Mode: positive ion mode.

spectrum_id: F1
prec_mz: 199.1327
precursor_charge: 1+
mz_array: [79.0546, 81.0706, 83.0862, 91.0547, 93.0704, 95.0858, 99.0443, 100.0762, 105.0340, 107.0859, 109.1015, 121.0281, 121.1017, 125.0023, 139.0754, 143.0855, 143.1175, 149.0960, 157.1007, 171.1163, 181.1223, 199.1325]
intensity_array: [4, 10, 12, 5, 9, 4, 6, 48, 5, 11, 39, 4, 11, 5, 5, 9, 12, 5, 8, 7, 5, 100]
ion: ["C6H7+", "C6H9+", "C6H11+", "C7H7+", "C7H9+", "C7H11+", "C5H7O2+", null, "C7H5O+ (loss of C4H14O2)", "C8H11+ (loss of C3H8O3)", "C8H13+ (loss of C3H6O3)", null, null, null, "C8H11O2+ (loss of C3H8O)", null, null, "C10H13O+ (loss of CH6O2)", null, null, "C11H17O2+ (loss of H2O)", "C11H19O3+ (precursor)"]
Interpretation: C11H19O3+; most likely C11H18O3 as [M+H]+. No structure assigned. RT 7.5 min.

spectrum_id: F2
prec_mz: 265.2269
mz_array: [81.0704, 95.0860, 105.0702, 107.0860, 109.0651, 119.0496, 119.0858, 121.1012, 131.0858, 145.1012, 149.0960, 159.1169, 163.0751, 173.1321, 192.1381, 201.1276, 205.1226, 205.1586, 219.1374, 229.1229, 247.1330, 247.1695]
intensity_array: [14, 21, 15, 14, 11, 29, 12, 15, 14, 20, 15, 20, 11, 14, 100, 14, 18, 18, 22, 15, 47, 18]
ion: ["C6H9+", "C7H11+", "C8H9+", "C8H11+", "C7H9O+", "C8H7O+", "C9H11+", null, "C10H11+", "C11H13+", "C10H13O+", null, null, "C13H17+ (loss of C3H12N2O)", "C12H18NO+ (loss of C4H11N)", null, null, "C14H21O+ (loss of C2H8N2)", null, null, null, null]
Interpretation: Best ion formula, uncertain: C16H29N2O+. The call may need more than this one scan. RT 7.7 min.

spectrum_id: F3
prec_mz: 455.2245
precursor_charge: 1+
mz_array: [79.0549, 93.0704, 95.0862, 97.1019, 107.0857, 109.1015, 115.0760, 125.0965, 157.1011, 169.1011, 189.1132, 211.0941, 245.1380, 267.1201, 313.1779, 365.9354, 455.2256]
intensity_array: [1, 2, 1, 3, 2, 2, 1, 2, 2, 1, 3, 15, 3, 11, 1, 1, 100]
ion: ["C6H7+", "C7H9+", "C7H11+", "C7H13+", "C8H11+", "C8H13+", "C6H11O2+", "C8H13O+", "C12H13+", "C13H13+", "C9H17O4+", "C9H16NaO4+", null, null, null, null, "C21H36NaO9+ (precursor)"]
Interpretation: Best ion formula, uncertain: C21H36NaO9+. RT 7.8 min.

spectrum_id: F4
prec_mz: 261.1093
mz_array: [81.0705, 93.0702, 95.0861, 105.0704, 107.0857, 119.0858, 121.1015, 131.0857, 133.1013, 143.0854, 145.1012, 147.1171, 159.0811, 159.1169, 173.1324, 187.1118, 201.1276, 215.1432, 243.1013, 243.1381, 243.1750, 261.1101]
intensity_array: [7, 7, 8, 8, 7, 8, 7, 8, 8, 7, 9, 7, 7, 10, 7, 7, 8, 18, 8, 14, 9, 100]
ion: ["C6H9+", "C7H9+", "C7H11+", "C8H9+", "C8H11+", "C9H11+", null, "C10H11+", "C10H13+", "C11H11+", "C11H13+", "C11H15+", "C11H11O+", "C12H15+", null, "C13H15O+ (loss of H3NaO3)", null, null, null, null, null, "C13H18NaO4+ (precursor)"]
Interpretation: C13H18NaO4+; most likely C13H18O4 as [M+Na]+. No structure assigned. RT 7.8 min.

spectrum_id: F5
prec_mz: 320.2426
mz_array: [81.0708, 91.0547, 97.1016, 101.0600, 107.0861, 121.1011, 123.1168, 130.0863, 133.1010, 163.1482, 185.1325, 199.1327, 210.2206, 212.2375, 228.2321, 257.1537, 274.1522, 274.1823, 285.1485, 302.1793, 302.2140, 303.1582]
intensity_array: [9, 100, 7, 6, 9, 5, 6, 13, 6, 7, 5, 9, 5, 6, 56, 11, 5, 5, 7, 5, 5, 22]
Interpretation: Low-mass fragments fit 163.1482 C12H19+, 130.0863 C6H12NO2+, 123.1168 C9H15+, 107.0861 C8H11+, 101.0600 C5H9O2+, 97.1016 C7H13+, 91.0547 C7H7+. Often a marker: 91.0547 (benzyl or tropylium); isomers are possible. RT 7.8 min.

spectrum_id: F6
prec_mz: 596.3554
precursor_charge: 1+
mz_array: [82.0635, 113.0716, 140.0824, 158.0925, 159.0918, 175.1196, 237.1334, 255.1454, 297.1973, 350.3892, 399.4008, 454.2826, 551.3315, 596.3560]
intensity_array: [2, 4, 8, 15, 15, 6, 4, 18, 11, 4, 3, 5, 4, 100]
ion: [null, "C5H9N2O+", "C6H10N3O+", "C6H12N3O2+", "C10H11N2+", "C6H15N4O2+", null, "C11H19N4O3+", "C19H25N2O+", null, null, "C25H36N5O3+", null, "C31H46N7O5+ (precursor)"]
Interpretation: [M+H]+ of C31H45N7O5; a weak lead is kahalalide D, CC(C)CCCC1CC(=O)NC(Cc2c[nH]c3ccccc23)C(=O)N2CCCC2C(=O)NC(CCCN=C(N)N)C(=O)O1 or something close to it. Class: Peptidomimetics. RT 7.9 min.
Structure candidates for C31H45N7O5 [M+H]+, most likely first: kahalalide D, CC(C)CCCC1CC(=O)NC(Cc2c[nH]c3ccccc23)C(=O)N2CCCC2C(=O)NC(CCCN=C(N)N)C(=O)O1, p=0.52; something else, p=0.48

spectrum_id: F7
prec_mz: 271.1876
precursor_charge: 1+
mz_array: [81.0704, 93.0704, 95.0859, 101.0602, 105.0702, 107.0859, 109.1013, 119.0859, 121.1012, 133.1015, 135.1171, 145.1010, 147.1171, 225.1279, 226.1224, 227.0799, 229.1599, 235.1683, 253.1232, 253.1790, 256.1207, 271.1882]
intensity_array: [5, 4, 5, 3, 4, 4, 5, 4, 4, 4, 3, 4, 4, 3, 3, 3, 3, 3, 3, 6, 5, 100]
ion: ["C6H9+", "C7H9+", "C7H11+", "C5H9O2+", "C8H9+", "C8H11+", "C8H13+", "C9H11+", null, "C10H13+", "C10H15+", null, "C11H15+", null, null, null, null, null, null, "C13H26NaO3+ (loss of H2O)", null, "C13H28NaO4+ (precursor)"]
Interpretation: C13H28NaO4+; most likely C13H28O4 as [M+Na]+. No structure assigned. Another ion of the same compound would help confirm this. RT 8.0 min.

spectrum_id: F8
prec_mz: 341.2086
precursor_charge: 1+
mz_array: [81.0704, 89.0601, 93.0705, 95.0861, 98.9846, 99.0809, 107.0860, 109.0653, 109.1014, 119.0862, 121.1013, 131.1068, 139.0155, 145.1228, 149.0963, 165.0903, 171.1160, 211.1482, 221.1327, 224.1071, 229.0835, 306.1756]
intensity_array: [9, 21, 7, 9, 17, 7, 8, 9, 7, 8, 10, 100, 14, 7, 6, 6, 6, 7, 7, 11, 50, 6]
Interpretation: Formula candidates: C15H34O6P+ 0.36; C20H30NaO3+ 0.14. Low-mass fragments fit 149.0963 C10H13O+, 145.1228 C8H17O2+, 131.1068 C7H15O2+, 119.0862 C9H11+, 109.1014 C8H13+, 109.0653 C7H9O+, 107.0860 C8H11+, 99.0809 C6H11O+, 95.0861 C7H11+, 93.0705 C7H9+, 89.0601 C4H9O2+, 81.0704 C6H9+. Often a marker: 89.0601 (polyethylene glycol unit); isomers are possible. RT 8.0 min.

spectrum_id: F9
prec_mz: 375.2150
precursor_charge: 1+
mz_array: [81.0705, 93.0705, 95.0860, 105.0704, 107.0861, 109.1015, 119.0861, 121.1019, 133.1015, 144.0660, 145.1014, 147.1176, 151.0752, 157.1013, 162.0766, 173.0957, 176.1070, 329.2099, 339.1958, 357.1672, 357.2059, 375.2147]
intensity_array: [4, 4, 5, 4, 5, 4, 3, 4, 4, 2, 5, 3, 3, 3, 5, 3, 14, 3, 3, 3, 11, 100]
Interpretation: Neutral losses: H2O to 357.2059, 2 H2O to 339.1958, CH2O2 to 329.2099. Low-mass fragments fit 162.0766 C6H12NO4+, 157.1013 C12H13+, 147.1176 C11H15+, 145.1014 C11H13+, 144.0660 C6H10NO3+, 133.1015 C10H13+, 119.0861 C9H11+, 109.1015 C8H13+, 107.0861 C8H11+, 105.0704 C8H9+, 95.0860 C7H11+, 93.0705 C7H9+, 81.0705 C6H9+. RT 8.3 min.

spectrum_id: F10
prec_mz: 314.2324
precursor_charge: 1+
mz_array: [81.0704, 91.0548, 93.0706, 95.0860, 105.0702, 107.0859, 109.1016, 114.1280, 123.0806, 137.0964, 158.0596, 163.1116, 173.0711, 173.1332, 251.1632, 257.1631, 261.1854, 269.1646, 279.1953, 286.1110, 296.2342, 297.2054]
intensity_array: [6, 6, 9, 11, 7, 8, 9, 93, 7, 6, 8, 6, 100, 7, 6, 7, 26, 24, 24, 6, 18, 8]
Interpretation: Best ion formula, uncertain: C17H32NO4+. RT 8.5 min.

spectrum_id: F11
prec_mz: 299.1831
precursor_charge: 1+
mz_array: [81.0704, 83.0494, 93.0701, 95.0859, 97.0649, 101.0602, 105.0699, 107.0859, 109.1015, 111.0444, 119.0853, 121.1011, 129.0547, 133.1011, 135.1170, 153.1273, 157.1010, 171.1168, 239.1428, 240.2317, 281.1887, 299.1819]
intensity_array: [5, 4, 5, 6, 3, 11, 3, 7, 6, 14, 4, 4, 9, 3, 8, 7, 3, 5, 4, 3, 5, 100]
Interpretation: Low-mass fragments fit 135.1170 C10H15+, 133.1011 C10H13+, 109.1015 C8H13+, 107.0859 C8H11+, 105.0699 C8H9+, 101.0602 C5H9O2+, 97.0649 C6H9O+, 95.0859 C7H11+, 93.0701 C7H9+, 83.0494 C5H7O+, 81.0704 C6H9+. RT 8.5 min.

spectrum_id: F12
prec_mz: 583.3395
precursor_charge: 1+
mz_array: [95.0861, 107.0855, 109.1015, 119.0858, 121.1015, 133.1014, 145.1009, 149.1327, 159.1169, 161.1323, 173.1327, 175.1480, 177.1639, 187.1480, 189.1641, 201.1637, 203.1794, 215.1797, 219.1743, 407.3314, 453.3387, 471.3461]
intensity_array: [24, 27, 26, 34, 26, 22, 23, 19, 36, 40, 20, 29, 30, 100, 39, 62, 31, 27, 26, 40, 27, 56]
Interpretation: Low-mass fragments fit 173.1327 C13H17+, 159.1169 C12H15+, 149.1327 C11H17+, 133.1014 C10H13+, 119.0858 C9H11+, 109.1015 C8H13+, 107.0855 C8H11+, 95.0861 C7H11+. RT 8.6 min.

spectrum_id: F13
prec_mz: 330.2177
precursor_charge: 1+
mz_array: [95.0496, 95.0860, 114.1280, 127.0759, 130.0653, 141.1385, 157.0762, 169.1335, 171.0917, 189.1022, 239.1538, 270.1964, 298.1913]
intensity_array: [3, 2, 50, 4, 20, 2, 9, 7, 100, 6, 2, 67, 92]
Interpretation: Low-mass fragments fit 171.0917 C11H11N2+, 157.0762 C10H9N2+, 130.0653 C9H8N+, 114.1280 C7H16N+. Often a marker: 130.0653 (indole methylene); isomers are possible. RT 8.8 min.

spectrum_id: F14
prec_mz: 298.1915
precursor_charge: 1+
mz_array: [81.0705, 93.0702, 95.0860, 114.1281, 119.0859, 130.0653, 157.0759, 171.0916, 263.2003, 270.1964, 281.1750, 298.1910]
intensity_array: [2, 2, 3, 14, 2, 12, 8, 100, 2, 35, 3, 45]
ion: [null, null, null, "C7H16N+", null, "C9H8N+", "C10H9N2+", "C11H11N2+", null, "C17H24N3+ (loss of CO)", null, "C18H24N3O+ (precursor)"]
Interpretation: Best ion formula, uncertain: C18H24N3O+. RT 8.8 min.

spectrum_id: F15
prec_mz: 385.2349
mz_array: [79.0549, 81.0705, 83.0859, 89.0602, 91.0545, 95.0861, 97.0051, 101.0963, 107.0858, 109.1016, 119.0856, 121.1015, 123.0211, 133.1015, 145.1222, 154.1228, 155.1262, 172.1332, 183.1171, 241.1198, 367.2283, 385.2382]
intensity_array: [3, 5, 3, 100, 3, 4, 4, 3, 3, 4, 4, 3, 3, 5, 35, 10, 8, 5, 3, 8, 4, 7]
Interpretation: Low-mass fragments fit 154.1228 C9H16NO+, 133.1015 C10H13+, 89.0602 C4H9O2+, 81.0705 C6H9+. Often a marker: 89.0602 (polyethylene glycol unit); isomers are possible. RT 8.9 min.

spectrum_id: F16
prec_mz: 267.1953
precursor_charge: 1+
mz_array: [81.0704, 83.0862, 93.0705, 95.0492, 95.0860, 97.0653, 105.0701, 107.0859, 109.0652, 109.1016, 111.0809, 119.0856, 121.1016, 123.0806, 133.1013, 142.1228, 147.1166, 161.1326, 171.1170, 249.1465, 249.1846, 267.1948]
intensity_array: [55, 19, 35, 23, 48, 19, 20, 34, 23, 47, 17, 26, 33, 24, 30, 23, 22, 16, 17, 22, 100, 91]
ion: ["C6H9+", "C6H11+", "C7H9+", "C6H7O+", "C7H11+", "C6H9O+", "C8H9+", "C8H11+", "C7H9O+", "C8H13+", "C7H11O+", "C9H11+", null, "C8H11O+", "C10H13+", null, "C11H15+", "C12H17+", "C13H15+ (loss of C3H12O3)", null, null, "C16H27O3+ (precursor)"]
Interpretation: Composition C16H27O3+; not identified further. RT 9.1 min.

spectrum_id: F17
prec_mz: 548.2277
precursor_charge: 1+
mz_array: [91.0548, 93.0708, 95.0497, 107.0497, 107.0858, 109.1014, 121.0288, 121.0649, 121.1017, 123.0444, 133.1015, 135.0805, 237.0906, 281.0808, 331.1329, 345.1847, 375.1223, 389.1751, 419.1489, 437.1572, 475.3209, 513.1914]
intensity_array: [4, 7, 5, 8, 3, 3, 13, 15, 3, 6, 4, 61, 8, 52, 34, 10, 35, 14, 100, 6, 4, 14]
ion: [null, "C7H9+", "C6H7O+", "C7H7O+", null, null, "C7H5O2+", "C8H9O+", null, "C7H7O2+", null, "C9H11O+", null, "C17H13O4+", "C22H19O3+", null, null, "C25H25O4+", null, null, null, "C31H29O7+ (loss of H2O + NH3)"]
Interpretation: C31H34NO8+; most likely C31H30O8 as [M+NH4]+. No structure assigned. RT 9.8 min.

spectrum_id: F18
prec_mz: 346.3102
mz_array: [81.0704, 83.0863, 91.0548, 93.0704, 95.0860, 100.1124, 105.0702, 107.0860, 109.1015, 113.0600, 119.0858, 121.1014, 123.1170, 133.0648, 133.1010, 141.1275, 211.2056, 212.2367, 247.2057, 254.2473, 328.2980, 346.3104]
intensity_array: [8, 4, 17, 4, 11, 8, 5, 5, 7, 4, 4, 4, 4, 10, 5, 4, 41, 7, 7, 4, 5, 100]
ion: ["C6H9+", "C6H11+", "C7H7+", "C7H9+", "C7H11+", "C6H14N+", "C8H9+", "C8H11+", "C8H13+", null, "C9H11+", null, "C9H15+", "C9H9O+", "C10H13+", "C9H17O+", "C14H27O+", null, "C17H27O+ (loss of C6H13N)", null, null, "C23H40NO+ (precursor)"]
Interpretation: C23H40NO+; most likely C23H39NO as [M+H]+. No structure assigned. RT 9.9 min.

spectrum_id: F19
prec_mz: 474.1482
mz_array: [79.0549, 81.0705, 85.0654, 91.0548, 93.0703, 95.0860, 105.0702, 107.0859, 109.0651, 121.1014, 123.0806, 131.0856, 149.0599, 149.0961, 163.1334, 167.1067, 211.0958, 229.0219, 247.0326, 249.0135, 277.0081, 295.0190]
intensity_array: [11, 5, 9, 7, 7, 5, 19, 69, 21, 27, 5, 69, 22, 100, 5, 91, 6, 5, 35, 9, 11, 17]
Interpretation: Low-mass fragments fit 149.0961 C10H13O+, 131.0856 C10H11+, 109.0651 C7H9O+, 107.0859 C8H11+, 105.0702 C8H9+, 95.0860 C7H11+, 93.0703 C7H9+, 91.0548 C7H7+, 85.0654 C5H9O+, 79.0549 C6H7+. RT 10.2 min.

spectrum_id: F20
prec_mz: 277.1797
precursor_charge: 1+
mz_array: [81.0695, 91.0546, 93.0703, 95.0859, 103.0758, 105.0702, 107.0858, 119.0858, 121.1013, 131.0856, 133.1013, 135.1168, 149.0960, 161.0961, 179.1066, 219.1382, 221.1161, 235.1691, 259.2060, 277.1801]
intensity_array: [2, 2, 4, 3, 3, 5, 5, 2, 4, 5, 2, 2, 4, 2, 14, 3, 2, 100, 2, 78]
ion: [null, null, null, null, null, "C8H9+", "C8H11+", null, null, "C10H11+", null, null, null, null, "C11H15O2+ (loss of C6H10O)", null, null, "C15H23O2+ (loss of C2H2O)", null, "C17H25O3+ (precursor)"]
Interpretation: C17H25O3+; most likely C17H24O3 as [M+H]+. No structure assigned. RT 10.4 min.
Structure candidates for C17H24O3 [M+H]+, most likely first: (3,6-ditert-butyl-2-formylphenyl) acetate, CC(=O)Oc1c(C(C)(C)C)ccc(C(C)(C)C)c1C=O, p=0.09; (2,6-ditert-butyl-4-formylphenyl) acetate, CC(=O)Oc1c(C(C)(C)C)cc(C=O)cc1C(C)(C)C, p=0.04; CC(=O)OC=C1C=C(C(C)(C)C)C(=O)C(C(C)(C)C)=C1, p=0.03; something else, p=0.84

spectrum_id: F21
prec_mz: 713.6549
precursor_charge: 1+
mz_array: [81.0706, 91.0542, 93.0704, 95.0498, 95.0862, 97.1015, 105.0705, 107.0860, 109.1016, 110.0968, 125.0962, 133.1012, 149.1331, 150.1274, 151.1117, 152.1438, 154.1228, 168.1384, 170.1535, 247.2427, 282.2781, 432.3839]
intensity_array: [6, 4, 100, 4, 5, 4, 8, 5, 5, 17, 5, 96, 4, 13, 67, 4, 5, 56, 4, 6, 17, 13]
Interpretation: Low-mass fragments fit 168.1384 C10H18NO+, 154.1228 C9H16NO+, 133.1012 C10H13+, 110.0968 C7H12N+, 109.1016 C8H13+, 107.0860 C8H11+, 105.0705 C8H9+, 95.0862 C7H11+, 93.0704 C7H9+, 81.0706 C6H9+. RT 11.0 min.

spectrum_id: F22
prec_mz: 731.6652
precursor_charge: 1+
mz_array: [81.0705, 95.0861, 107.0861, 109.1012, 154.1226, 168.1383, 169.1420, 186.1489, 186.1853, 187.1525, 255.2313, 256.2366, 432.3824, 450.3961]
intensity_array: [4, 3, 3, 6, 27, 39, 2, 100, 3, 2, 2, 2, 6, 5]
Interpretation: Formula candidates: C46H87N2O4+ 0.63. If C46H87N2O4+: peaks explained: 450.3961 C28H52NO3+, 186.1489 C10H20NO2+, 168.1383 C10H18NO+, 154.1226 C9H16NO+, 109.1012 C8H13+. RT 11.1 min.

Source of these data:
Source given for the study: environmental samples
Acquired on: Q Exactive
Preparation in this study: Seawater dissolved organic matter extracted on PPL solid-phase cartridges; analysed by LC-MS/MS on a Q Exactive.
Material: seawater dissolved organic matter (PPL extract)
Setting: coastal survey (MBHUI)
Extract: PPL solid phase extraction
Study: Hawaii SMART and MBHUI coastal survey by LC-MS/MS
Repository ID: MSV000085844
